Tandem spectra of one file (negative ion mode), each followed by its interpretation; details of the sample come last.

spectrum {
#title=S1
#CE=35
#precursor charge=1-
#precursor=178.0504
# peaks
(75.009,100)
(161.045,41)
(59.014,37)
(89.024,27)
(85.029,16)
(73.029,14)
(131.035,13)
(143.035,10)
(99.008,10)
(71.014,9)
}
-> By mass alone: 99.008 C4H3O3-, 85.029 C4H5O2-, 71.014 C3H3O2-, 59.014 C2H3O2-. No formula scored well. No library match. Retention time: 48 s.

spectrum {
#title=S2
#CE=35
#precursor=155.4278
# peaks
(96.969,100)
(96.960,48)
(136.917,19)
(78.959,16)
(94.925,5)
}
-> Likely inorganic or metal-containing ion. Confidence 0.80. Retention time: 47 s.

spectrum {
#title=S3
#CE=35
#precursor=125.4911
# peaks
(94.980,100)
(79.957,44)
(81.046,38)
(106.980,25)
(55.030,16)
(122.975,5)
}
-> No formula scored well. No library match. Retention time: 48 s.

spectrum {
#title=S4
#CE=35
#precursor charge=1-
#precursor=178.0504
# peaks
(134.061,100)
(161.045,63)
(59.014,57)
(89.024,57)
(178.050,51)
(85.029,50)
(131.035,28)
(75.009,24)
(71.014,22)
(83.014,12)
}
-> Neutral losses: CO2 to 134.061. By mass alone: 85.029 C4H5O2-, 83.014 C4H3O2-, 71.014 C3H3O2-, 59.014 C2H3O2-. No formula scored well. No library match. Retention time: 47 s.

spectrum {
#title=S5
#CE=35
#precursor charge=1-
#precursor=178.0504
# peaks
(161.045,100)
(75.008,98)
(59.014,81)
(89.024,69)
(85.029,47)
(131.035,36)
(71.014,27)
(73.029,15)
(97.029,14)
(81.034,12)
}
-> By mass alone: 97.029 C5H5O2-, 85.029 C4H5O2-, 81.034 C5H5O-, 71.014 C3H3O2-, 59.014 C2H3O2-. No formula scored well. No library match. Retention time: 48 s.

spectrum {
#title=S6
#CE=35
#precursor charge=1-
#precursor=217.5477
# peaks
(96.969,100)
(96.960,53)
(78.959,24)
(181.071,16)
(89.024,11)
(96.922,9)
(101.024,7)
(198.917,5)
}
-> No formula scored well. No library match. Retention time: 47 s.

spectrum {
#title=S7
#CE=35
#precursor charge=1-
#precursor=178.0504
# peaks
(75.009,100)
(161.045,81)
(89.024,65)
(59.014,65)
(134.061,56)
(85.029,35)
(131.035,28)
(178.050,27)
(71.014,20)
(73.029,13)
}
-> Neutral losses: CO2 to 134.061. By mass alone: 85.029 C4H5O2-, 71.014 C3H3O2-, 59.014 C2H3O2-. No formula scored well. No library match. Retention time: 48 s.

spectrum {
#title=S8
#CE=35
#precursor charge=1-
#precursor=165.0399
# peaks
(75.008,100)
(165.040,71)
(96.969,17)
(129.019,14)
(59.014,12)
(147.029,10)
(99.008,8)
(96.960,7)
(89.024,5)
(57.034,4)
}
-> Likely Xylonic acid, O=C(O)C(O)C(O)C(O)CO (C5H10O6, [M-H]-). Likely class: Organooxygen compounds. Confidence 0.77. Retention time: 47 s.
Ranked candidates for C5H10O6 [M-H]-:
  77% Xylonic acid, O=C(O)C(O)C(O)C(O)CO
  23% none of these
Annotated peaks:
  165.040: precursor
  147.029: C5H7O5- (H2O lost)
  129.019: C5H5O4- (2 H2O lost)
  99.008: C4H3O3- (CH6O3 lost)
  89.024: C3H5O3- (C2H4O3 lost)
  75.008: C2H3O3- (C3H6O3 lost)
  59.014: C2H3O2- acetate or sugar cross-ring ion
  57.034: C3H5O- (C2H4O5 lost)

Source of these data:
Instrument: Thermo Orbitrap Exploris 480
Study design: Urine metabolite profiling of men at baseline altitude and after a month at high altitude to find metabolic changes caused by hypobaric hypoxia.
Run type: pooled QC
This injection: material: Urine; chromatography: Reversed phase; ACQUITY UPLC HSS C18 (100 x 2.1mm,1.8um); sample source: Solvent Mixture
Study: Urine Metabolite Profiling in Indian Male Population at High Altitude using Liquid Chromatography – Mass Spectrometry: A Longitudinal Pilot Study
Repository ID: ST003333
